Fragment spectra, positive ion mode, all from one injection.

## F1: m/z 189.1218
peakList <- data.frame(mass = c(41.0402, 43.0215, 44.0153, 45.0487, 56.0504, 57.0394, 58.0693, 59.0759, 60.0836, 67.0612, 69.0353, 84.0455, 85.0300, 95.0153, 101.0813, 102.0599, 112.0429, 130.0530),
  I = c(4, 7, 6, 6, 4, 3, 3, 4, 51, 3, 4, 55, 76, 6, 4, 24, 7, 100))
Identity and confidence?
Formula: undetermined. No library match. RT 5.1 min.

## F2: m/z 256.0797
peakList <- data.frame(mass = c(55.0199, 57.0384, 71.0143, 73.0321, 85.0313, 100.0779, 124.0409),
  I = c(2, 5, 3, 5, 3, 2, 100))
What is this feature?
Precursor loses C5H8O4 to 124.0409. Tentative formulas, best first: C11H14NO6+ (48% of fragment height). Top candidate: [M+H]+ of C11H13NO6. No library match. RT 5.1 min.

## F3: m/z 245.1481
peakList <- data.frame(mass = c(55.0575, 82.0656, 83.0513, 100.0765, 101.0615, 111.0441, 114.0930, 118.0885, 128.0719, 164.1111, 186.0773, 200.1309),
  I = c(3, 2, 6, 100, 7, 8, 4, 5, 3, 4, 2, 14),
  ion = c(NA, NA, "C5H7O+", "C5H10NO+", "C5H9O2+", "C6H7O2+", "C6H12NO+", "C5H12NO2+", NA, NA, NA, "C10H18NO3+"))
Identity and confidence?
Likely formula C11H20N2O4 ([M+H]+, ion C11H21N2O4+). RT 5.1 min.

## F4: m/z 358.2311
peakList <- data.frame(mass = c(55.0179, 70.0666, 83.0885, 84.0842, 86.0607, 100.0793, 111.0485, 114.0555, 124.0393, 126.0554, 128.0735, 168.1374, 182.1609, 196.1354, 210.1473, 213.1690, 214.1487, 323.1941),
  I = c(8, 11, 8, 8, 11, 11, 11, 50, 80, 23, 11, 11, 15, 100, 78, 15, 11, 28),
  ion = c("C3H3O+", "C4H8N+", NA, NA, "C4H8NO+", NA, NA, "C5H8NO2+", "C6H6NO2+", "C6H8NO2+", NA, NA, NA, "C11H18NO2+", "C7H20N3O4+", NA, NA, NA))
Which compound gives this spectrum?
Likely formula C17H31N3O5 ([M+H]+, ion C17H32N3O5+). A better scan would help confirm this. RT 5.1 min.

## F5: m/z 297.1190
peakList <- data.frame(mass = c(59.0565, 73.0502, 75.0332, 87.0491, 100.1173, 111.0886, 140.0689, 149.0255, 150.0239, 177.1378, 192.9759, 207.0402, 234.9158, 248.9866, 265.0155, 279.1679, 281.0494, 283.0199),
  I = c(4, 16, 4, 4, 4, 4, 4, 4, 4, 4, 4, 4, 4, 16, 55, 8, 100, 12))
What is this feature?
Composition C12H22KN2O4+; not identified further. This ion alone may not settle the call. Some main peaks are unassigned, so the spectrum may be mixed. RT 5.1 min.

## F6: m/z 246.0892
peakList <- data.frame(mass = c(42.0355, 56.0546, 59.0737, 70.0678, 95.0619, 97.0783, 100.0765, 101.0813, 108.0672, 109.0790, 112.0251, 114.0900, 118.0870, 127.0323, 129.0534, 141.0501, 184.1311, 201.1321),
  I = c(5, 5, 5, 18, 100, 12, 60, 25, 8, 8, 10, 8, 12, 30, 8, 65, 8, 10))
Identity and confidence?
Low-mass fragments fit 118.0870 C5H12NO2+, 97.0783 C5H9N2+, 95.0619 C5H7N2+. Tentative formulas, best first: C9H16N3O3S+ (70% of fragment height). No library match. RT 5.1 min.

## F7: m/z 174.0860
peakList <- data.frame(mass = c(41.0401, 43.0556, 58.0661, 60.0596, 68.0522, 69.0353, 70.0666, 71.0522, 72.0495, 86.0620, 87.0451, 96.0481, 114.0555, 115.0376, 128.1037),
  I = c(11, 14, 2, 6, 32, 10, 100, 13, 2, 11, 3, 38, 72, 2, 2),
  ion = c("C3H5+", "C3H7+", NA, NA, NA, "C4H5O+", "C4H8N+", NA, NA, "C4H8NO+", NA, NA, "C5H8NO2+", NA, NA))
Which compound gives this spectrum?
Likely formula C6H11N3O3 ([M+H]+, ion C6H12N3O3+). Likely class: Carboxylic acids and derivatives. RT 5.1 min.
Candidates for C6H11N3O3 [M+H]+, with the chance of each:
- 2-oxoarginine, N=C(N)NCCCC(=O)C(=O)O, p=0.45
- 5-(hydrazinylmethylideneamino)-2-oxopentanoic acid, NN=CNCCCC(=O)C(=O)O, p=0.04
- something else, p=0.51

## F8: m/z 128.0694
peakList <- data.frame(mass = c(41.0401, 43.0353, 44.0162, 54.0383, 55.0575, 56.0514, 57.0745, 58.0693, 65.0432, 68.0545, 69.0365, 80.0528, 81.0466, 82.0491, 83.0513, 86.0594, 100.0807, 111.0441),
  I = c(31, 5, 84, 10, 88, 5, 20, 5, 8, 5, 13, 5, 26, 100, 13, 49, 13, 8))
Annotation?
Ion formula probably C6H10NO2+. A better scan would help confirm this. Some main peaks are unassigned, so the spectrum may be mixed. RT 5.1 min.

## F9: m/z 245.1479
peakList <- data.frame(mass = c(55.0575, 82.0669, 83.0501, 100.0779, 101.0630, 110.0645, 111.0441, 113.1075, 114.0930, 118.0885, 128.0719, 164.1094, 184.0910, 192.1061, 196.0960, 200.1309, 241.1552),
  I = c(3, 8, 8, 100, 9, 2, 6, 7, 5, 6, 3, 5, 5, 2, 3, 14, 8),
  ion = c(NA, "C5H8N+", "C5H7O+", "C5H10NO+", NA, NA, "C6H7O2+", "C6H13N2+", "C6H12NO+", "C5H12NO2+", NA, "C10H14NO+", NA, NA, NA, "C10H18NO3+", NA))
What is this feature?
Likely formula C11H20N2O4 ([M+H]+, ion C11H21N2O4+). RT 5.1 min.

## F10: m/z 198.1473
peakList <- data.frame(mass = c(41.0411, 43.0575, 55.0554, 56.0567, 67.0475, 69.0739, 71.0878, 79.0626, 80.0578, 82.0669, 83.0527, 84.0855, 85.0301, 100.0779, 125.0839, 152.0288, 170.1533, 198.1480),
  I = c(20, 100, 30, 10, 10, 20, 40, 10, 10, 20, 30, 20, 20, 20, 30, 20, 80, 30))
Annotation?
Ion formula probably C11H20NO2+. Some main peaks are unassigned, so the spectrum may be mixed. RT 5.1 min.

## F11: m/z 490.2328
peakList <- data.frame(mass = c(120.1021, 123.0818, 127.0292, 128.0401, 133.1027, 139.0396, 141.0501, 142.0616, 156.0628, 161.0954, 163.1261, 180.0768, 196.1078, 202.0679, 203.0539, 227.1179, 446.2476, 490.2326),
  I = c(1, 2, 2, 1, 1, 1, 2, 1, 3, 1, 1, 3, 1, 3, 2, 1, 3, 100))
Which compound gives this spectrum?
Precursor loses CO2 to 446.2476. Low-mass fragments fit 133.1027 C10H13+, 120.1021 C5H14NO2+. Formula: undetermined. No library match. RT 5.1 min.

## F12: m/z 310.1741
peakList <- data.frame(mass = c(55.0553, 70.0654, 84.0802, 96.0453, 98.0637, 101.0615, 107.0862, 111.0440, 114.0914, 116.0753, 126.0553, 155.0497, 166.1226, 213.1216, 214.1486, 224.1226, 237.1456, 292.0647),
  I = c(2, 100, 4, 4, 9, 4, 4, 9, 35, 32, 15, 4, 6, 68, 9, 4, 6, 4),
  ion = c(NA, "C4H8N+", "C5H10N+", "C5H6NO+", NA, "C5H9O2+", "C8H11+", "C6H7O2+", "C6H12NO+", NA, "C6H8NO2+", "C11H7O+", "C10H16NO+", NA, NA, NA, NA, NA))
Which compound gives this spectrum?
[M+H]+ of C15H23N3O4; probably Pro-Pro-Pro, O=C(O)C1CCCN1C(=O)C1CCCN1C(=O)C1CCCN1 or a near isomer. A better scan would help confirm this. RT 5.1 min.
Candidates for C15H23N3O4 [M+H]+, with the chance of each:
- Pro-Pro-Pro, O=C(O)C1CCCN1C(=O)C1CCCN1C(=O)C1CCCN1, p=0.74
- something else, p=0.26

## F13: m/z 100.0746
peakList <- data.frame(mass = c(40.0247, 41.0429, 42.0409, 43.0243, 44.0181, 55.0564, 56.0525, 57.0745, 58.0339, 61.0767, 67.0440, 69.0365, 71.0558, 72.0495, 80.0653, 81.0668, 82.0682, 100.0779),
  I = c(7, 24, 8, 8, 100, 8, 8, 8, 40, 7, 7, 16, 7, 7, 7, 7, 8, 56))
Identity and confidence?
Composition C5H10NO+; not identified further. May be an in-source fragment. Some main peaks are unassigned, so the spectrum may be mixed. RT 5.1 min.

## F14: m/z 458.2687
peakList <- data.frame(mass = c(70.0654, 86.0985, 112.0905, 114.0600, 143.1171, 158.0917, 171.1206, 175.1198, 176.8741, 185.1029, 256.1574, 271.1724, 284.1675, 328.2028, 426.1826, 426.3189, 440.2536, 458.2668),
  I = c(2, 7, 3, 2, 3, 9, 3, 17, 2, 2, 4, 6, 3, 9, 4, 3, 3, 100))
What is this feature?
Low-mass fragments fit 86.0985 C5H12N+, 70.0654 C4H8N+. Commonly read as 86.0985 (leucine or isoleucine immonium), though other structures fit. Formula: undetermined. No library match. RT 5.1 min.

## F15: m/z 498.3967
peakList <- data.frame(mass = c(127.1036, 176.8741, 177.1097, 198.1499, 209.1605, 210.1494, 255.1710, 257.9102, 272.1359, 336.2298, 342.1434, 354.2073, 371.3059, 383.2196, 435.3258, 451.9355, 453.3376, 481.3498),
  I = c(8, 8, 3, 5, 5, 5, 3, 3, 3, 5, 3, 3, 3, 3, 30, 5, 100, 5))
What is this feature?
Tentative formulas, best first: C32H52NO3+ (49% of fragment height). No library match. RT 5.1 min.

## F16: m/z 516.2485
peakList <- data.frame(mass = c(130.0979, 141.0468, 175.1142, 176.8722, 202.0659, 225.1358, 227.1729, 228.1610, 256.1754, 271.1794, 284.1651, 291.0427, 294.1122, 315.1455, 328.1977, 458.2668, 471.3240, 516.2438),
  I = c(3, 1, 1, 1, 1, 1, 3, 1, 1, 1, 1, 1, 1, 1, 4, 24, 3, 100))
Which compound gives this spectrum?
Tentative formulas, best first: C28H36F2N3O2S+ (63% of fragment height). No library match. RT 5.1 min.

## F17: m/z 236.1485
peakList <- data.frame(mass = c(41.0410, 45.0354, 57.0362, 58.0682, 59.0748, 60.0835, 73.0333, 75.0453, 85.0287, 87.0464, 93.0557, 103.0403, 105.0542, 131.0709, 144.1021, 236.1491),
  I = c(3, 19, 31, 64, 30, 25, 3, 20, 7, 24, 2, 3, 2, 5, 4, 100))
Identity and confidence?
Composition C10H22NO5+; not identified further. RT 5.1 min.

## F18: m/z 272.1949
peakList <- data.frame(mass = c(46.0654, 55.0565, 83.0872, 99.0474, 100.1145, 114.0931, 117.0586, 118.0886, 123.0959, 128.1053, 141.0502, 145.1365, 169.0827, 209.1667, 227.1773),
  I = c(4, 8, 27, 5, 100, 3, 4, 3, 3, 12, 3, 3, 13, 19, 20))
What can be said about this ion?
Precursor loses CH3NO to 227.1773. Formula: undetermined. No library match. RT 5.1 min.

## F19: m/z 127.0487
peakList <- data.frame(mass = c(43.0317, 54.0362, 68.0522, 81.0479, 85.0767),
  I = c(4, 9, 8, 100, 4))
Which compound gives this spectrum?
Composition C5H7N2O2+; not identified further. Some main peaks are unassigned, so the spectrum may be mixed. RT 5.1 min.

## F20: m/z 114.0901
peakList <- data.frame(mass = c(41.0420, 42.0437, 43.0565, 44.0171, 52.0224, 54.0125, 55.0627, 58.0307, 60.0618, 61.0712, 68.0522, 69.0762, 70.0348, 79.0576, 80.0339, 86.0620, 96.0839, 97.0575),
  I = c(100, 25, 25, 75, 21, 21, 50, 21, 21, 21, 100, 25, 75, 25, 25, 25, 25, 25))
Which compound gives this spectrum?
Formula: undetermined. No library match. RT 5.1 min.

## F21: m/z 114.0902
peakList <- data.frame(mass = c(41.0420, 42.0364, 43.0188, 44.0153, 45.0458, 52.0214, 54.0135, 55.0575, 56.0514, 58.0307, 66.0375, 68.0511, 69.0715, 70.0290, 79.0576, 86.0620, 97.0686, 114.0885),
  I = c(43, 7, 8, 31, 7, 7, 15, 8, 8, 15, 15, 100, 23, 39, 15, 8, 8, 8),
  ion = c(NA, NA, "C2H3O+", NA, NA, NA, NA, NA, "C3H6N+", "C2H4NO+", NA, "C4H6N+", "C5H9+", "C3H4NO+", NA, "C4H8NO+", NA, NA))
Identity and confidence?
Ion formula probably C6H12NO+. May be an in-source fragment. RT 5.1 min.

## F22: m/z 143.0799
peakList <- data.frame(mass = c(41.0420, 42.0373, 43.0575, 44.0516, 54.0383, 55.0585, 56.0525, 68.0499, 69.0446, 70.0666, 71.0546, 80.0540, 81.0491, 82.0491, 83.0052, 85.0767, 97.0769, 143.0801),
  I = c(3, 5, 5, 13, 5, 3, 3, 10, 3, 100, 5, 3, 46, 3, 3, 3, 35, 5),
  ion = c(NA, NA, NA, NA, NA, NA, NA, "C4H6N+", NA, "C4H8N+", NA, NA, NA, NA, NA, NA, "C5H9N2+", NA))
Which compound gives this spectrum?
Ion formula probably C6H11N2O2+. RT 5.1 min.

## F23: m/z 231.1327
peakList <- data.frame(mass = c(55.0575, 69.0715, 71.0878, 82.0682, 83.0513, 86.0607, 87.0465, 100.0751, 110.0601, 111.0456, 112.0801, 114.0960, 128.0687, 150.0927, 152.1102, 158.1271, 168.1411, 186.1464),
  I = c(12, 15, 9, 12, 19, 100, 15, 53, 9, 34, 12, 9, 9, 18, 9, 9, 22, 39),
  ion = c(NA, "C5H9+", NA, NA, "C5H7O+", "C4H8NO+", NA, "C5H10NO+", "C6H8NO+", "C6H7O2+", NA, NA, NA, "C9H12NO+", NA, NA, NA, NA))
Best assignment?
Ion formula probably C10H19N2O4+. RT 5.1 min.

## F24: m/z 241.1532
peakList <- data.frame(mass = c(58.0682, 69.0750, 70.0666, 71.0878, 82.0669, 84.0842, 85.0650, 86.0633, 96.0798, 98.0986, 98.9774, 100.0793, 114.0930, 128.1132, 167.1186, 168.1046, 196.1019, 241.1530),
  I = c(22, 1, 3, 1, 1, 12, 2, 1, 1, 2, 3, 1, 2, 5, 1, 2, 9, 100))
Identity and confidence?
Low-mass fragments fit 98.0986 C6H12N+, 70.0666 C4H8N+. Formula: undetermined. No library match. RT 5.1 min.

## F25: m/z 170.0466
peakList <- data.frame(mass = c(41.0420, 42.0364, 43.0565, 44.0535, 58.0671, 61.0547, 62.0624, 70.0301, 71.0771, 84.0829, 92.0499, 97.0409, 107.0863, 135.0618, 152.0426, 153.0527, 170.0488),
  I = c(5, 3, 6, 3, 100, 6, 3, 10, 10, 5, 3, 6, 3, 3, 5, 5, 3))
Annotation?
Low-mass fragments fit 97.0409 C4H5N2O+, 70.0301 C3H4NO+. Formula: undetermined. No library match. RT 5.1 min.

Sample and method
Source: Haliotis discus hannai
Instrument: ABI Sciex 5600 TripleTOF
Run details: method: positive ion mode, HILIC; material: hepatopancreas; acclimation: 30 °C for 62 days; treatment: 31 °C acute heat for 3 hours; chromatography: HILIC; Acquity UPLC BEH Amide (100 x 2.1mm, 1.7µm); heat exposure: group H exposure to 31°C for 3hours
Data set: Metabolomics Adaptation of Juvenile Pacific Abalone Haliotis discus hannai to Heat Stress
